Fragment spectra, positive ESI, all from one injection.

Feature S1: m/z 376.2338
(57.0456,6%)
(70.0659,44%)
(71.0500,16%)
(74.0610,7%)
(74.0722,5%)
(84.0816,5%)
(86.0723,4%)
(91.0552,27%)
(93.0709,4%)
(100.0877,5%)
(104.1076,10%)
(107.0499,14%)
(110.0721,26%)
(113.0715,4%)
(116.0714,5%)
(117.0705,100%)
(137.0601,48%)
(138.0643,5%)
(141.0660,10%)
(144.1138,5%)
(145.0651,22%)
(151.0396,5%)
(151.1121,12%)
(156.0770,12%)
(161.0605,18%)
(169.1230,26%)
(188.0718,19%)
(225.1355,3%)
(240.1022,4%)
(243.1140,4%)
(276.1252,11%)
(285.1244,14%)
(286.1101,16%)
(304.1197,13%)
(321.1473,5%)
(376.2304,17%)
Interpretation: Best ion formula, uncertain: C18H34NO7+. This ion alone may not settle the call. Confidence 0.76. Observed at 8.1 min.
Peaks:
- m/z 70.0659 C4H8N+
- m/z 71.0500 C4H7O+
- m/z 74.0610 C3H8NO+
- m/z 84.0816 C5H10N+
- m/z 91.0552 C7H7+
- m/z 104.1076 C5H14NO+
- m/z 107.0499 C7H7O+
- m/z 116.0714 C5H10NO2+
- m/z 117.0705 C9H9+
- m/z 137.0601 C8H9O2+
- m/z 145.0651 C10H9O+
- m/z 151.0396 C8H7O3+
- m/z 151.1121 C10H15O+
- m/z 161.0605 C10H9O2+
- m/z 169.1230 C10H17O2+
- m/z 188.0718 C11H10NO2+

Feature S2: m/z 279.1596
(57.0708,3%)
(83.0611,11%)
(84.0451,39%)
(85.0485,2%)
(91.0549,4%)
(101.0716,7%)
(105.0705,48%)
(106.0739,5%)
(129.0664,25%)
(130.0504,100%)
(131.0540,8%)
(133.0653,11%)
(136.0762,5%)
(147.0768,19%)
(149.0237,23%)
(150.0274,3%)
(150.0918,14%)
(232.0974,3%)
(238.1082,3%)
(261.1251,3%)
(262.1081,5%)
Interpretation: Best ion formula, uncertain: C16H23O4+. Some main peaks are unassigned, so the spectrum may be mixed. Observed at 8.1 min.

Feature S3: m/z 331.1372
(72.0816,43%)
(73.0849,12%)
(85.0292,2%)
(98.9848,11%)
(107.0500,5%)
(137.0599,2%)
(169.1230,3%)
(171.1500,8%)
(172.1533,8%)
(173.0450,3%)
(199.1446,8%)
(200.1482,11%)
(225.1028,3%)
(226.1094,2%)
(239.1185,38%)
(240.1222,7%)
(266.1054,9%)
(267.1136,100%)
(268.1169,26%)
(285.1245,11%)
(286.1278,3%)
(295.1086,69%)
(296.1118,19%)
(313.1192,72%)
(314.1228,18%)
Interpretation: By mass alone: 107.0500 C7H7O+, 72.0816 C4H10N+. Observed at 8.1 min.

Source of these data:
Organism or sample type: Cyrtopodium glutiniferum
MS platform: Q Exactive Plus
Preparation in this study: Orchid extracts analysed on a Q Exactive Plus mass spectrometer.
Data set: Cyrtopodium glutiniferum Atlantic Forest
